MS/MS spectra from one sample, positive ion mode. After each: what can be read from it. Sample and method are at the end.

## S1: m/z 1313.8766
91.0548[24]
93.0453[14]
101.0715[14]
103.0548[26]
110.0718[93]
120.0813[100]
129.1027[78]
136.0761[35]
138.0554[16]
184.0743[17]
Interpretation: Low-mass fragments fit 138.0554 C7H8NO2+, 129.1027 C6H13N2O+, 120.0813 C8H10N+, 110.0718 C5H8N3+, 103.0548 C8H7+, 101.0715 C4H9N2O+, 93.0453 C5H5N2+, 91.0548 C7H7+. Commonly read as 120.0813 (phenylalanine immonium), 110.0718 (histidine immonium), 91.0548 (benzyl or tropylium), though other structures fit. RT 2.8 min.

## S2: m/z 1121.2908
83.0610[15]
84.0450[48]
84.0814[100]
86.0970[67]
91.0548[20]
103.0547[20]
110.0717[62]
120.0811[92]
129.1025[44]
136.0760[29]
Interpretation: Low-mass fragments fit 120.0811 C8H10N+, 110.0717 C5H8N3+, 103.0547 C8H7+, 91.0548 C7H7+, 86.0970 C5H12N+, 84.0814 C5H10N+, 84.0450 C4H6NO+, 83.0610 C4H7N2+. Commonly read as 120.0811 (phenylalanine immonium), 110.0717 (histidine immonium), 91.0548 (benzyl or tropylium), though other structures fit. RT 2.5 min.

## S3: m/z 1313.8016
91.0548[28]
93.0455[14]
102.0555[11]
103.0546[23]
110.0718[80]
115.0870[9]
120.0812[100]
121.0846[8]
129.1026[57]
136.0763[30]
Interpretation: Low-mass fragments fit 136.0763 C8H10NO+, 120.0812 C8H10N+, 115.0870 C5H11N2O+, 110.0718 C5H8N3+, 103.0546 C8H7+, 102.0555 C4H8NO2+, 93.0455 C5H5N2+, 91.0548 C7H7+. Commonly read as 136.0763 (tyrosine immonium), 120.0812 (phenylalanine immonium), 110.0718 (histidine immonium), though other structures fit. RT 6.0 min.

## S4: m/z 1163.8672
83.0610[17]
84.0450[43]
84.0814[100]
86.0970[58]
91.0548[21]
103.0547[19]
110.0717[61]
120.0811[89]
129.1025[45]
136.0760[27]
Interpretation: Low-mass fragments fit 120.0811 C8H10N+, 110.0717 C5H8N3+, 103.0547 C8H7+, 91.0548 C7H7+, 86.0970 C5H12N+, 84.0814 C5H10N+, 84.0450 C4H6NO+, 83.0610 C4H7N2+. Commonly read as 120.0811 (phenylalanine immonium), 110.0717 (histidine immonium), 91.0548 (benzyl or tropylium), though other structures fit. RT 2.5 min.

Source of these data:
Source: Mus musculus
Mass spectrometer: Q Exactive Plus
Sample: material: lung tissue; extract: methanol-water then dichloromethane-methanol; latitude and longitude as deposited: 35.19 N, 97.44 W; health: influenza; method: C8 reverse phase, positive polarity, ddMS2, Q Exactive Plus; treatment: influenza A virus infection
Dataset: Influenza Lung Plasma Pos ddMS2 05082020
